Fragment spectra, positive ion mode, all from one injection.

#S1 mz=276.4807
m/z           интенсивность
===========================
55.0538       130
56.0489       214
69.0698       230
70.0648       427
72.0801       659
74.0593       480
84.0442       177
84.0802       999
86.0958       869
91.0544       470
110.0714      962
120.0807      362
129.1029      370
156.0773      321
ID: Low-mass fragments fit 70.0648 C4H8N+, 69.0698 C5H9+, 56.0489 C3H6N+, 55.0538 C4H7+. Often a marker: 70.0648 (proline immonium); isomers are possible. Observed at 344 s.

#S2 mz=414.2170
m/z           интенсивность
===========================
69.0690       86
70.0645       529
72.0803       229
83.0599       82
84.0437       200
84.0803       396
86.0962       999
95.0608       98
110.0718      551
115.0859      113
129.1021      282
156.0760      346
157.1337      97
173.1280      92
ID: Tentative formulas, best first: C18H32N5O4S+ (score 0.12, explains 87%). Low-mass fragments fit 157.1337 C8H17N2O+, 95.0608 C5H7N2+, 86.0962 C5H12N+, 84.0803 C5H10N+, 83.0599 C4H7N2+, 72.0803 C4H10N+, 70.0645 C4H8N+. Often a marker: 86.0962 (leucine or isoleucine immonium), 84.0803 (lysine or pipecolate immonium), 70.0645 (proline immonium); isomers are possible. Observed at 344 s.

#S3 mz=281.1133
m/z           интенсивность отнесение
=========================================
61.0108       69
70.0282       247           C3H4NO+
70.0646       393           C4H8N+
72.0801       99            C4H10N+
74.0228       148           C2H4NO2+
84.0798       229
86.0958       456           C5H12N+
103.0546      310           C8H7+
104.0545      88
120.0808      999           C8H10N+
121.0840      89
129.1021      62            C6H13N2O+
147.1130      69
166.0865      238           C9H12NO2+
ID: [M+H]+ of C13H16N2O5; probably Asp-Phe, NC(CC(=O)O)C(=O)NC(Cc1ccccc1)C(=O)O or a near isomer. Observed at 378 s.
Structure candidates for C13H16N2O5 [M+H]+, most likely first: beta-aspartyl-phenylalanine, NC(CC(=O)NC(Cc1ccccc1)C(=O)O)C(=O)O: 0.09 | Asp-Phe, NC(CC(=O)O)C(=O)NC(Cc1ccccc1)C(=O)O: 0.08 | something else: 0.83

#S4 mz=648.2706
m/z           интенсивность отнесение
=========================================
82.0652       265           C5H8N+
84.0441       279           C4H6NO+
126.0550      363           C6H8NO2+
128.0710      855           C6H10NO2+
138.0554      999           C7H8NO2+
144.0659      430           C6H10NO3+
186.0771      245
191.1031      672           C7H15N2O4+
257.1141      204           C11H17N2O5+
301.1397      441           C13H21N2O6+
320.1455      762           C12H22N3O7+
329.1331      210
463.2037      468
648.2698      453           C26H42N5O14+ precursor
ID: C26H42N5O14+; most likely C26H41N5O14 as [M+H]+. No structure assigned. Observed at 346 s.
Structure candidates, most likely first: CC(=O)NC1C2OCC(O2)C(O)C1OC(C)C(=O)NC(C)C(=O)NC(CCC(=O)NC(CCCC(N)C(=O)O)C(=O)O)C(=O)O as [M+H]+: 0.21 | CC(=O)NC1C(O)OC(CO)C(O)C1OC(C)C(=O)NC(C)C(=O)NC(CCC(=O)NC(CCCC(N)C(=O)O)C(=O)O)C(=O)O as [M+H-H2O]+: 0.13 | something else: 0.66

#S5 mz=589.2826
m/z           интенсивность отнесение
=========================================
60.0440       175           C2H6NO+
70.0646       308           C4H8N+
72.0801       123           C4H10N+
74.0595       67            C3H8NO+
86.0962       64            C5H12N+
115.0503      54            C4H7N2O2+
187.1076      999           C8H15N2O3+
188.1110      60
285.1199      75            C11H17N4O5+
286.1032      162           C11H16N3O6+
304.1143      70            C11H18N3O7+
375.1866      61
385.1718      85
403.1826      56            C16H27N4O8+
ID: C24H41N6O11+; most likely C24H40N6O11 as [M+H]+. No structure assigned. Observed at 369 s.

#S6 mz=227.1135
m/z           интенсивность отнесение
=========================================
55.0542       164           C4H7+
60.0440       187           C2H6NO+
70.0651       467           C4H8N+
72.0797       192
83.0612       156           C4H7N2+
84.0438       166           C4H6NO+
84.0803       323           C5H10N+
86.0955       235
93.0446       441           C5H5N2+
95.0595       129
96.0810       172           C6H10N+
110.0721      999           C5H8N3+
116.0712      197           C5H10NO2+
141.1017      189           C7H13N2O+ (C2H2N2O2 lost)
ID: Best ion formula, uncertain: C9H15N4O3+. Possibly formed in the source. Observed at 354 s.

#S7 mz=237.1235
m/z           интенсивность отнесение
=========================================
70.0649       114           C4H8N+
72.0807       101           C4H10N+
79.0544       34
84.0805       187           C5H10N+
86.0965       91            C5H12N+
103.0547      176           C8H7+
105.0446      27
110.0712      29
120.0811      999           C8H10N+
121.0846      66
129.1026      106           C6H13N2O+
149.0592      60            C9H9O2+ (C3H8N2O lost)
166.0869      432           C9H12NO2+ (C3H5NO lost)
167.0914      70
ID: Tentatively Ala-phe, CC(N)C(=O)NC(Cc1ccccc1)C(=O)O or a related isomer (C12H16N2O3, [M+H]+). Observed at 360 s.
Structure candidates for C12H16N2O3 [M+H]+, most likely first: Ala-phe, CC(N)C(=O)NC(Cc1ccccc1)C(=O)O: 0.27 | beta-Ala-Phe, NCCC(=O)NC(Cc1ccccc1)C(=O)O: 0.04 | something else: 0.69

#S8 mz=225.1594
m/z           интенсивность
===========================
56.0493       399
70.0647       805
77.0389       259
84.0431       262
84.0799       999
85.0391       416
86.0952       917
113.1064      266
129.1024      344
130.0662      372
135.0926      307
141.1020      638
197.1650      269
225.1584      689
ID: Losses from the precursor: CO to 197.1650. Low-mass fragments fit 129.1024 C6H13N2O+, 85.0391 C3H5N2O+, 77.0389 C6H5+, 70.0647 C4H8N+, 56.0493 C3H6N+. Often a marker: 70.0647 (proline immonium); isomers are possible. Observed at 344 s.

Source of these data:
Source: Pseudomonas aeruginosa
Mass spectrometer: timsTOF Pro
Sample metadata: extract: methanol; strain: isolate F2165; medium: LB medium; method: reversed-phase C18 LC-MS, ESI positive, timsTOF Pro; time: grown to OD600 about 2; material: bacterial cell pellet
Data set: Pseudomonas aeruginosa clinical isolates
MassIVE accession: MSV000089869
